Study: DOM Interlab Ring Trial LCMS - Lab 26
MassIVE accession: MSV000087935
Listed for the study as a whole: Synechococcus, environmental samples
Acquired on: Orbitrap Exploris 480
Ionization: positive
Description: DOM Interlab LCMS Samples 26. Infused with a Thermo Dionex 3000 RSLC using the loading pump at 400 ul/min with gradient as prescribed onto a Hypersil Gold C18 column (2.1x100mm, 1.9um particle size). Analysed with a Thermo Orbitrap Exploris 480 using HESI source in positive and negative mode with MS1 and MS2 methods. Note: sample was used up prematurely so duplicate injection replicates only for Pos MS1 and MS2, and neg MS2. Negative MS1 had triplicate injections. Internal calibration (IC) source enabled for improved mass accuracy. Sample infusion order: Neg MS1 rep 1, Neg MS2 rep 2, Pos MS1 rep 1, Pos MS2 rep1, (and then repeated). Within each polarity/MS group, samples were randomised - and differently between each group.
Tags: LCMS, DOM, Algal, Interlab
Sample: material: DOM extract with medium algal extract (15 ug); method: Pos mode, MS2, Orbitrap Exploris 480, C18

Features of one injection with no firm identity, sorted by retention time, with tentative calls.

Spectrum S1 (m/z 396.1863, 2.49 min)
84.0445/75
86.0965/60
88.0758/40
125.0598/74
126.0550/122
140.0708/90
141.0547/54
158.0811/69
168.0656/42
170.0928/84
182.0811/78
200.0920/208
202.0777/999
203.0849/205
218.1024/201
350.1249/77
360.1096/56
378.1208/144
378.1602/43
C16H30NO10+; most likely C16H29NO10 as [M+H]+. No structure assigned.

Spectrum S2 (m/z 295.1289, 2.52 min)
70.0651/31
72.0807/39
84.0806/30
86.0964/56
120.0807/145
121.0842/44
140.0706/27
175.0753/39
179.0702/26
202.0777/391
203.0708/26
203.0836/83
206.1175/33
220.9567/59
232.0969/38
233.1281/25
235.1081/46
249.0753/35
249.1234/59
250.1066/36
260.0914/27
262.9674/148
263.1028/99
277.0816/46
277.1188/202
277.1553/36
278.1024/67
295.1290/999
Best ion formula, uncertain: C14H19N2O5+. This scan alone may not settle the call.

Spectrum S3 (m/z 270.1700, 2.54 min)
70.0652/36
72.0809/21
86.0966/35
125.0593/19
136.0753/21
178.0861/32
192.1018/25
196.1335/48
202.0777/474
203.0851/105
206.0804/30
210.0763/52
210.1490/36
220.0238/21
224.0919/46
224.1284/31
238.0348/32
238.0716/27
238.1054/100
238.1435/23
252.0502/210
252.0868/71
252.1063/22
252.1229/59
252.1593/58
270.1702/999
Mass differences fit H2O to 252.1593. Fragments with one fitting formula: 86.0966 C5H12N+, 70.0652 C4H8N+.

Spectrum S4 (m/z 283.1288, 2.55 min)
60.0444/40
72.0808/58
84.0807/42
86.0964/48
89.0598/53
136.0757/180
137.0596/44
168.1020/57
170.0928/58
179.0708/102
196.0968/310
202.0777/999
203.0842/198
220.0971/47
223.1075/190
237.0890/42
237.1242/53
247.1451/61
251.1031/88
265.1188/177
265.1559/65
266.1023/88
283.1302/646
C13H19N2O5+; most likely C13H18N2O5 as [M+H]+. No structure assigned.

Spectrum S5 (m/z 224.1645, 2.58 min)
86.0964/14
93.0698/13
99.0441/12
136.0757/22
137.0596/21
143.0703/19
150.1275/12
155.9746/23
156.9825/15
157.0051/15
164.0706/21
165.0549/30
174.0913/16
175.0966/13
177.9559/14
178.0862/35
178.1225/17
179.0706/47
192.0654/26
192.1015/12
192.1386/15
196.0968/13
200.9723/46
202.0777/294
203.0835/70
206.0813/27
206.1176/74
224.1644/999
Best ion formula, uncertain: C13H22NO2+. The call may need more than this one scan.

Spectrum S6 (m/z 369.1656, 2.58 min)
70.0651/42 [C4H8N+]
129.0103/40
189.0911/48 [C12H13O2+]
202.0777/999
203.0859/209
259.0963/57 [C15H15O4+]
305.1030/82
309.1092/56
319.1296/49 [C16H19N2O5+ (loss of CH6O2)]
323.1251/60
333.0959/57
337.1046/84
337.1400/85 [C16H21N2O6+ (loss of CH4O)]
351.1187/221
351.1563/147
352.1026/68
369.1670/858 [C17H25N2O7+ precursor]
Best ion formula, uncertain: C17H25N2O7+. Another ion of the same compound would help confirm this. (p = 0.83)

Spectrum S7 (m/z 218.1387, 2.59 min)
70.0650/44 [C4H8N+]
72.0807/111 [C4H10N+]
86.0964/203 [C5H12N+]
114.0913/508 [C6H12NO+]
120.0808/873 [C8H10N+ (loss of C2H10O4)]
126.0548/67
132.1019/106 [C6H14NO2+ (loss of C4H6O2)]
137.0597/62 [C8H9O2+ (loss of C2H11NO2)]
142.0976/48
154.1226/45 [C9H16NO+ (loss of CH2O2 + H2O)]
158.1175/42 [C8H16NO2+ (loss of C2H4O2)]
172.1077/85
172.1333/87 [C9H18NO2+ (loss of CH2O2)]
189.1345/89
200.0918/63
200.1281/260 [C10H18NO3+ (loss of H2O)]
202.0777/999
203.0832/181
218.1387/369 [C10H20NO4+ precursor]
Ion formula C10H20NO4+; adduct and structure open. (p = 1.00)

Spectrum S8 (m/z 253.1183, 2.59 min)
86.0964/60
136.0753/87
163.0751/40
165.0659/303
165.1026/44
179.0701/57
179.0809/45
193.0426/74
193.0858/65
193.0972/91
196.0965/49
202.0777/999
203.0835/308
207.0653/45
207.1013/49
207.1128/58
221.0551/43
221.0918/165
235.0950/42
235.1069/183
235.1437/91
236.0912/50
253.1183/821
C12H17N2O4+; most likely C12H16N2O4 as [M+H]+. No structure assigned.

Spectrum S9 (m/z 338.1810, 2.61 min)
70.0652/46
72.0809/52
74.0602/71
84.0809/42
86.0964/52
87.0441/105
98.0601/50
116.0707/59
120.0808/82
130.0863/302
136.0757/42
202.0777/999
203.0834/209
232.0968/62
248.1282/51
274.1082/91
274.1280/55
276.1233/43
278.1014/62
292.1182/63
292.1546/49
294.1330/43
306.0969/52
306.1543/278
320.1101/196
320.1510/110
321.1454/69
Best ion formula, uncertain: C14H28NO8+. The call may need more than this one scan.

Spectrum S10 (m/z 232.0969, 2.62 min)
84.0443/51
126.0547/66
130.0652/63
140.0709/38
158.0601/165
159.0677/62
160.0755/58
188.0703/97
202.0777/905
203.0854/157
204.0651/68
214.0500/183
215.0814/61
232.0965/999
Best ion formula, uncertain: C13H14NO3+. The call may need more than this one scan.

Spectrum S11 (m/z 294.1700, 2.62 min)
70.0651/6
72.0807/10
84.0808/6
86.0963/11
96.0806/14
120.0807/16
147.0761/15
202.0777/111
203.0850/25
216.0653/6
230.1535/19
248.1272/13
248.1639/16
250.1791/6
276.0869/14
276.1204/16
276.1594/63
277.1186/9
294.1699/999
Best ion formula, uncertain: C16H24NO4+.

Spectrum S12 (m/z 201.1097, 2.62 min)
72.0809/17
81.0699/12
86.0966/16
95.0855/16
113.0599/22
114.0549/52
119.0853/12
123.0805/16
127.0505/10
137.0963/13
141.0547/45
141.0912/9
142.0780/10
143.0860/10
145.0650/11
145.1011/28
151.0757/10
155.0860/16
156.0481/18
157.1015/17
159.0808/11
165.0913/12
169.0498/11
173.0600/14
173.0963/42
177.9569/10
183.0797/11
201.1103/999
Fragments with one fitting formula: 141.0547 C7H9O3+, 127.0505 C5H7N2O2+, 72.0809 C4H10N+.

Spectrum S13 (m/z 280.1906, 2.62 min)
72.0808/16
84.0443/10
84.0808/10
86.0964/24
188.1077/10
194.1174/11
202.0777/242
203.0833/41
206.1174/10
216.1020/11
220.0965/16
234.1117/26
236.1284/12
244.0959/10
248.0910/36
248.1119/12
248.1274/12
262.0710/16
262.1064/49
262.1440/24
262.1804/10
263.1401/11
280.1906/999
Best ion formula, uncertain: C16H26NO3+.

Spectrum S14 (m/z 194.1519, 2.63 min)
69.0699/96 [C5H9+]
84.0807/97 [C5H10N+]
86.0964/999 [C5H12N+]
129.1022/96
134.0597/44
134.0964/41 [C9H12N+ (loss of C3H8O)]
144.1019/203
161.1285/250
162.0914/179
166.0865/45
176.0706/52
176.1070/121
194.1538/279 [C12H20NO+ precursor]
C12H20NO+; most likely C12H19NO as [M+H]+. No structure assigned. (p = 0.81)

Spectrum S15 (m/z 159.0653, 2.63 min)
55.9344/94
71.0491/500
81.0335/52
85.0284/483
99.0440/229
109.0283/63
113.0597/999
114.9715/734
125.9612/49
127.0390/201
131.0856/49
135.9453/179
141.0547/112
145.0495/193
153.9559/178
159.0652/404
Mass differences fit H2O to 141.0547, CH4O to 127.0390, CH2O2 to 113.0597, C2H4O2 to 99.0440. Fragments with one fitting formula: 145.0495 C6H9O4+, 141.0547 C7H9O3+, 127.0390 C6H7O3+, 113.0597 C6H9O2+, 99.0440 C5H7O2+, 85.0284 C4H5O2+, 81.0335 C5H5O+, 71.0491 C4H7O+.

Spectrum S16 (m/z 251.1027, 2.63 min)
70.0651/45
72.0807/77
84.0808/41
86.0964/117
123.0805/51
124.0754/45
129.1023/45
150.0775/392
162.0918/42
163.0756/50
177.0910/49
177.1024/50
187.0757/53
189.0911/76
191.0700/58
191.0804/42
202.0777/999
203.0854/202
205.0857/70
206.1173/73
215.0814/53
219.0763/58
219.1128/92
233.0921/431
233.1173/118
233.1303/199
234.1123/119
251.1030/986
Ion formula C12H15N2O4+; adduct and structure open. This scan alone may not settle the call.

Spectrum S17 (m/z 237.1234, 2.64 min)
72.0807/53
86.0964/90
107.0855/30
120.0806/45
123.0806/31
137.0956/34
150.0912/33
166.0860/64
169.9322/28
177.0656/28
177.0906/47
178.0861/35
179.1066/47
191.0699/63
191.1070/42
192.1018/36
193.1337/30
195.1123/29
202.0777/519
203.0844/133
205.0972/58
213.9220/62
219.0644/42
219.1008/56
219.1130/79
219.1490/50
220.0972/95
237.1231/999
C12H17N2O3+; most likely C12H16N2O3 as [M+H]+. No structure assigned.

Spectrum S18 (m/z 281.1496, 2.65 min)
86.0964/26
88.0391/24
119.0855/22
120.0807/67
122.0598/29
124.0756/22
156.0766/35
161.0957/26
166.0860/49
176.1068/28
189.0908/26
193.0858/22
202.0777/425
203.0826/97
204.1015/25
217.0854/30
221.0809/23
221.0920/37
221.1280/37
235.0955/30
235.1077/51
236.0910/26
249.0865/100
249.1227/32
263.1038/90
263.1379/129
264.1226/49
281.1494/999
Probably not a sample metabolite as such: calcium adduct ion, CaC8H25N4O4+. (p = 0.54)

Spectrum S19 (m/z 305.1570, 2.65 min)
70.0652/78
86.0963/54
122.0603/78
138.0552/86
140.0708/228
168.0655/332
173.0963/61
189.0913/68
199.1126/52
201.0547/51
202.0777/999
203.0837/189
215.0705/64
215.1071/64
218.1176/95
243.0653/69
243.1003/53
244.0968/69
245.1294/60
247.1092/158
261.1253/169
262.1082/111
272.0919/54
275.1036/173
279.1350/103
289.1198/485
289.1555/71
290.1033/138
Ion formula C12H26NaO7+; adduct and structure open. Another ion of the same compound would help confirm this. Some main peaks are unassigned, so the spectrum may be mixed.
